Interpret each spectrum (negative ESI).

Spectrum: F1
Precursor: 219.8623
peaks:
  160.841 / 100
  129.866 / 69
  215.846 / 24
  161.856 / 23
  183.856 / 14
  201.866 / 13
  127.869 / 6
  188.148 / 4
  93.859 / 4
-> Reads as inorganic or metal-containing ion. Confidence 0.80. The spectrum may be mixed. tR 0.3 min. Collision energy 25.

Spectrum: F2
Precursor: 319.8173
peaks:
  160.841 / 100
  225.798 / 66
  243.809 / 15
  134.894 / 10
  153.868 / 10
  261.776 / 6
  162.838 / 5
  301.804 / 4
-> Reads as inorganic or metal-containing ion. Confidence 0.80. tR 0.4 min. Collision energy 25.

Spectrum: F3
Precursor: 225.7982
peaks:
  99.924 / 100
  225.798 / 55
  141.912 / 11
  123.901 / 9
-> Reads as inorganic or metal-containing ion. Confidence 0.80. tR 0.4 min. Collision energy 25.

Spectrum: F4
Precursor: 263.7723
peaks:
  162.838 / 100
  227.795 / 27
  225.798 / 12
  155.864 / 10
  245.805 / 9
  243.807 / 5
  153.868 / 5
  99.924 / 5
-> Reads as inorganic or metal-containing ion. Confidence 0.80. tR 0.4 min. Collision energy 25.

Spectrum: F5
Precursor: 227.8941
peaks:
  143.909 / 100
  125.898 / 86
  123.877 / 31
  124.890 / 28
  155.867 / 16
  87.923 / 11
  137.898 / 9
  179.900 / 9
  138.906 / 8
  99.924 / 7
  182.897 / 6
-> Reads as inorganic or metal-containing ion. Confidence 0.80. tR 0.3 min. Collision energy 25.

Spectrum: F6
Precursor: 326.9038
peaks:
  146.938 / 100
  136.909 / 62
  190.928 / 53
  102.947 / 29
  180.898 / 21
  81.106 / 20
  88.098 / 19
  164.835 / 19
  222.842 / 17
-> Reads as inorganic or metal-containing ion. Confidence 0.80. The spectrum may be mixed. tR 0.3 min. Collision energy 25.

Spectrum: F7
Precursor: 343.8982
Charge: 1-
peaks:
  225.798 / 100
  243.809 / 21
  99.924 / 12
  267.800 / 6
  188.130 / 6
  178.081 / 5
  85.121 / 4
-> Reads as inorganic or metal-containing ion. Confidence 0.80. tR 0.4 min. Collision energy 25.

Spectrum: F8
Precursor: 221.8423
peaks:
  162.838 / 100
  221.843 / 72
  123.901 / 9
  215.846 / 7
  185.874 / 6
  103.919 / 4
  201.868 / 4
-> Reads as inorganic or metal-containing ion. Confidence 0.80. The spectrum may be mixed. tR 0.3 min. Collision energy 25.

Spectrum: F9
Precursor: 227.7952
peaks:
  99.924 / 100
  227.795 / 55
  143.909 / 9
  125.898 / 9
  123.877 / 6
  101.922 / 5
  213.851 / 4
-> Reads as inorganic or metal-containing ion. Confidence 0.80. tR 0.3 min. Collision energy 25.

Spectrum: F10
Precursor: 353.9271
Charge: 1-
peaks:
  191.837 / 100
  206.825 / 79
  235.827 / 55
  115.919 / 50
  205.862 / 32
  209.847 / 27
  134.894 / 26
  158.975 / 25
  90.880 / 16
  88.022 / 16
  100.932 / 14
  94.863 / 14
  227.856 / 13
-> Reads as inorganic or metal-containing ion. Confidence 0.80. tR 0.3 min. Collision energy 25.

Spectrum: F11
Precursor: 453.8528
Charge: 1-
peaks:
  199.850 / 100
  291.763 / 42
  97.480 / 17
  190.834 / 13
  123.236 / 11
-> Reads as inorganic or metal-containing ion. A better scan would help confirm this. Confidence 0.78. tR 0.4 min. Collision energy 25.

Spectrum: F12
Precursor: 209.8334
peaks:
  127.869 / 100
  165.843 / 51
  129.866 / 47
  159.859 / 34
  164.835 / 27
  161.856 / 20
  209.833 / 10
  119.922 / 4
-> Reads as inorganic or metal-containing ion. Confidence 0.80. tR 0.3 min. Collision energy 25.

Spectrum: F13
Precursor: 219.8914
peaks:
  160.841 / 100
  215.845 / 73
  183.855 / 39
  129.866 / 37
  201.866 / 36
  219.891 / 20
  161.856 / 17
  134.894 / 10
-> Reads as inorganic or metal-containing ion. Confidence 0.80. The spectrum may be mixed. tR 0.4 min. Collision energy 25.

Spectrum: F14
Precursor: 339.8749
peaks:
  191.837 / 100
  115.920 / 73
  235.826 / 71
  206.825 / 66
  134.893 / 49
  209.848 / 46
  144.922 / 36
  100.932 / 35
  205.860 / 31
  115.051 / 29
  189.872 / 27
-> Reads as inorganic or metal-containing ion. Confidence 0.80. tR 0.4 min. Collision energy 25.

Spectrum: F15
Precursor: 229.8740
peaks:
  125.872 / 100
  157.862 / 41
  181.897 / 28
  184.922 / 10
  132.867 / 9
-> Reads as inorganic or metal-containing ion. Confidence 0.80. The spectrum may be mixed. tR 0.3 min. Collision energy 25.

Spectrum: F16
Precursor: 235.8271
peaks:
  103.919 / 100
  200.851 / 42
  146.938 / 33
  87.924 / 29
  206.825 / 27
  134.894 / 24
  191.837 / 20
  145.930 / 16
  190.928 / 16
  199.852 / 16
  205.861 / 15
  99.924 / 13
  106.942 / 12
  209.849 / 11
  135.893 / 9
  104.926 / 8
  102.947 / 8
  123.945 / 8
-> Reads as inorganic or metal-containing ion. Confidence 0.80. The spectrum may be mixed. tR 0.4 min. Collision energy 25.

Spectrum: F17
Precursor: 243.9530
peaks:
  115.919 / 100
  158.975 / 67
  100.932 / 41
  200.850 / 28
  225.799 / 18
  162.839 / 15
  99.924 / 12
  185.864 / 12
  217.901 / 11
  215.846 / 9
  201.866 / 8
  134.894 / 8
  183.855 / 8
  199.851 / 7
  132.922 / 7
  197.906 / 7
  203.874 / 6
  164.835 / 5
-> Reads as inorganic or metal-containing ion. Confidence 0.80. The spectrum may be mixed. tR 0.4 min. Collision energy 25.

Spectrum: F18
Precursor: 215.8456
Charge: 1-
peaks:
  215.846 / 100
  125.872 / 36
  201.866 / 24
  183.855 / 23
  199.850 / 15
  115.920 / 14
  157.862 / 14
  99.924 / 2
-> Reads as inorganic or metal-containing ion. Confidence 0.80. tR 0.4 min. Collision energy 25.

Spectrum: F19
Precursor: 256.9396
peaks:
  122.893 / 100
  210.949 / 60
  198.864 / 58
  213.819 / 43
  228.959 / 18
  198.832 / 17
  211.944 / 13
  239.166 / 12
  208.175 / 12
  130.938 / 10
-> Reads as inorganic or metal-containing ion. Confidence 0.80. The spectrum may be mixed. tR 0.3 min. Collision energy 25.

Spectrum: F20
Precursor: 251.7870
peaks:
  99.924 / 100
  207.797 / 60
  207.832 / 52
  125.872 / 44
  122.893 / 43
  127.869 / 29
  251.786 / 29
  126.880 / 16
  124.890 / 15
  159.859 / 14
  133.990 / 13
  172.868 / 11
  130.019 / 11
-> Reads as inorganic or metal-containing ion. Confidence 0.80. tR 0.3 min. Collision energy 25.

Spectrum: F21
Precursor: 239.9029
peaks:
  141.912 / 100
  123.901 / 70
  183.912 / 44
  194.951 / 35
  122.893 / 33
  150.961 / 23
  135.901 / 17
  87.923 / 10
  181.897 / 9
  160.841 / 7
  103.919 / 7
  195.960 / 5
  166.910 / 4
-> Reads as inorganic or metal-containing ion. Confidence 0.80. The spectrum may be mixed. tR 0.3 min. Collision energy 25.

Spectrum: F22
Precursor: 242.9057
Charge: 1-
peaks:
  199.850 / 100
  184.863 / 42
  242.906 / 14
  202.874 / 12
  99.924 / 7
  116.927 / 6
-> Reads as inorganic or metal-containing ion. Confidence 0.80. tR 0.4 min. Collision energy 25.

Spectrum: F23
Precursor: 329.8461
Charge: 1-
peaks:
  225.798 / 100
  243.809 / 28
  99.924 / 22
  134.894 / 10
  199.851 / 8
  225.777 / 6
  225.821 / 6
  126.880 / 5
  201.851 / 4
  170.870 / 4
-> Reads as inorganic or metal-containing ion. Confidence 0.80. tR 0.4 min. Collision energy 25.

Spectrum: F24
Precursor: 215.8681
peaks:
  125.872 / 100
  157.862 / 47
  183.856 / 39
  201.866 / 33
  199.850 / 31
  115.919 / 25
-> Reads as inorganic or metal-containing ion. Confidence 0.80. The spectrum may be mixed. tR 0.4 min. Collision energy 25.

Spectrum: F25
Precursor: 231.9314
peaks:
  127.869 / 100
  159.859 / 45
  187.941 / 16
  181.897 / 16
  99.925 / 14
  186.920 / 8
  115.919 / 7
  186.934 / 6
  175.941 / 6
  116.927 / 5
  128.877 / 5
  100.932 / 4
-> Reads as inorganic or metal-containing ion. Confidence 0.80. The spectrum may be mixed. tR 0.3 min. Collision energy 25.

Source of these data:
Instrument: Thermo Q Exactive Orbitrap
Preparation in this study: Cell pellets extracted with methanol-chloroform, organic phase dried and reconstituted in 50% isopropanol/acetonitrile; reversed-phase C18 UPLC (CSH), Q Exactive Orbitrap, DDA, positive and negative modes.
This injection: run type: pooled QC; method: negative ion mode; material: Renal cancer cells (RCC4); sample source: Renal cancer cells (RCC4) Factor Value[Ion; chromatography: Reversed phase; ACQUITY UPLC CSH C18 (150 x 2.1mm,1.7um)
Data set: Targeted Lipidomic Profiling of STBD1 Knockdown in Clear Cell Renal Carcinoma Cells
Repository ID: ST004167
